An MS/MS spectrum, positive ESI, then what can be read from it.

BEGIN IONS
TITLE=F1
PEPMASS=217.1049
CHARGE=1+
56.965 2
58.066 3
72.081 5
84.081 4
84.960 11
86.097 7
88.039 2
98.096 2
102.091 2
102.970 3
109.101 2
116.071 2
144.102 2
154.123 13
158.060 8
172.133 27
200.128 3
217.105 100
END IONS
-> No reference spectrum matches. No formula scored well. Small ions: 144.102 C7H14NO2+, 98.096 C6H12N+, 86.097 C5H12N+, 84.081 C5H10N+, 72.081 C4H10N+, 58.066 C3H8N+. tR 0.9 min.

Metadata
Source: Homo sapiens
Mass spectrometer: Q Exactive
Study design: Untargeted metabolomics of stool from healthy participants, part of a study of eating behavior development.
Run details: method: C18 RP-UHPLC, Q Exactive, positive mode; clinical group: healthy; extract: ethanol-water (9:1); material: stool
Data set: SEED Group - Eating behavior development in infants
Tags: Metabolomics
